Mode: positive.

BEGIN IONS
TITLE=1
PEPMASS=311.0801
92.0492 18 C6H6N+ (*c1ccc(N)cc1)
108.0443 38 C6H6NO+
156.0115 18 C6H6NO2S+ (*S(=O)(=O)c1ccc(N)cc1)
156.0763 58 C6H10N3O2+ (*Nc1cc(OC)nc(OC)n1)
173.0704 11 C10H9N2O+
218.0235 6 C6H8N3O4S+ (*S(=O)(=O)Nc1cc(OC)nc(OC)n1)
219.0914 9
221.1075 6
247.0874 9
265.0972 11
292.1082 25
311.0807 100 C12H15N4O4S+ precursor
END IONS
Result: [M+H]+ of C12H14N4O4S, probably Sulfadimethoxine, COc1cc(NS(=O)(=O)c2ccc(N)cc2)nc(OC)n1. Eluted at 5.3 min.
Structure candidates for C12H14N4O4S [M+H]+, most likely first: Sulfadimethoxine, COc1cc(NS(=O)(=O)c2ccc(N)cc2)nc(OC)n1: 0.84; sulphamoprine, COc1cc(OC)nc(NS(=O)(=O)c2ccc(N)cc2)n1: 0.07; Sulfadoxine, COc1ncnc(NS(=O)(=O)c2ccc(N)cc2)c1OC: 0.04; not listed: 0.05

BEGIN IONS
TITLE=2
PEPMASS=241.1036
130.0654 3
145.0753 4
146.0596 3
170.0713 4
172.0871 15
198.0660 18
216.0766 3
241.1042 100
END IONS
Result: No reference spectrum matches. No confident formula. Small ions: 145.0753 C9H9N2+. Eluted at 5.5 min.

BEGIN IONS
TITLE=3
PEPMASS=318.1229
119.0489 7 C8H7O+
120.0801 5 C8H10N+
144.0806 5 C10H10N+
163.0761 7 C10H11O2+
171.0915 13 C11H11N2+
182.0836 10
318.1235 100 C19H16N3O2+ precursor
END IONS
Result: Ion formula probably C19H16N3O2+. Eluted at 5.8 min.

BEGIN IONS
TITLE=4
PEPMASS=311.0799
92.0491 21 C6H6N+ (*c1ccc(N)cc1)
108.0439 35 C6H6NO+
130.0643 6 C9H8N+
154.0617 5 C6H8N3O2+ (*Nc1cc(OC)nc(OC)n1)
156.0112 18 C6H6NO2S+ (*S(=O)(=O)c1ccc(N)cc1)
156.0766 56 C6H10N3O2+ (*Nc1cc(OC)nc(OC)n1)
173.0702 12 C10H9N2O+
218.0237 6 C6H8N3O4S+ (*S(=O)(=O)Nc1cc(OC)nc(OC)n1)
219.0918 14
247.0866 14
265.0971 13
292.1076 30
311.0806 100 C12H15N4O4S+ precursor
END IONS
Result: [M+H]+ of C12H14N4O4S, probably Sulfadimethoxine, COc1cc(NS(=O)(=O)c2ccc(N)cc2)nc(OC)n1. Class: Benzene and substituted derivatives. Eluted at 5.3 min.
Structure candidates for C12H14N4O4S [M+H]+, most likely first: Sulfadimethoxine, COc1cc(NS(=O)(=O)c2ccc(N)cc2)nc(OC)n1: 0.81; sulphamoprine, COc1cc(OC)nc(NS(=O)(=O)c2ccc(N)cc2)n1: 0.09; Sulfadoxine, COc1ncnc(NS(=O)(=O)c2ccc(N)cc2)c1OC: 0.05; not listed: 0.05

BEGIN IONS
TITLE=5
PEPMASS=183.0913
115.0542 24 C9H7+
120.0454 4
142.0654 7 C10H8N+
164.0170 18
168.0680 5
183.0917 100 C12H11N2+ precursor
END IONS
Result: Tentatively Harman, Cc1nccc2c1[nH]c1ccccc12 (C12H10N2, [M+H]+). Eluted at 4.0 min.
Structure candidates for C12H10N2 [M+H]+, most likely first: Harman, Cc1nccc2c1[nH]c1ccccc12: 0.64; Marinoquinoline A, Cc1nc2ccccc2c2cc[nH]c12: 0.10; not listed: 0.26

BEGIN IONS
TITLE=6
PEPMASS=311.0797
92.0493 25 C6H6N+ (*c1ccc(N)cc1)
108.0441 35 C6H6NO+
154.0605 6 C6H8N3O2+ (*Nc1cc(OC)nc(OC)n1)
155.0691 5 C8H11O3+
156.0106 19 C6H6NO2S+ (*S(=O)(=O)c1ccc(N)cc1)
156.0766 49 C6H10N3O2+ (*Nc1cc(OC)nc(OC)n1)
173.0572 6
311.0806 100 C12H15N4O4S+ precursor
END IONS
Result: [M+H]+ of C12H14N4O4S, probably Sulfadimethoxine, COc1cc(NS(=O)(=O)c2ccc(N)cc2)nc(OC)n1. Class: Benzene and substituted derivatives. Eluted at 5.5 min.
Structure candidates for C12H14N4O4S [M+H]+, most likely first: Sulfadimethoxine, COc1cc(NS(=O)(=O)c2ccc(N)cc2)nc(OC)n1: 0.77; sulphamoprine, COc1cc(OC)nc(NS(=O)(=O)c2ccc(N)cc2)n1: 0.09; Sulfadoxine, COc1ncnc(NS(=O)(=O)c2ccc(N)cc2)c1OC: 0.05; not listed: 0.09

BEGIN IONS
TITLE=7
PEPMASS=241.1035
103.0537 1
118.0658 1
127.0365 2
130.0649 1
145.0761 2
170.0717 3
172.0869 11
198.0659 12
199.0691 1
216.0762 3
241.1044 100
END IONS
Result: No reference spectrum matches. No confident formula. Small ions: 103.0537 C8H7+. Eluted at 5.2 min.

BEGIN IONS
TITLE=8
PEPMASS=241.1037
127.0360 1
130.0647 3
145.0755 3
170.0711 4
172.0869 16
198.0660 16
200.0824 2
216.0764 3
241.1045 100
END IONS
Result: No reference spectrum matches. No confident formula. Small ions: 145.0755 C9H9N2+, 130.0647 C9H8N+. Commonly read as 130.0647 (indole methylene), though other structures fit. Eluted at 5.0 min.

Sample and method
Sample origin: Burkholderia cenocepacia
MS platform: impact II
Run details: extract: ethyl acetate; method: positive mode, impact II; medium: M9 minimal medium; strain: J2315
Project: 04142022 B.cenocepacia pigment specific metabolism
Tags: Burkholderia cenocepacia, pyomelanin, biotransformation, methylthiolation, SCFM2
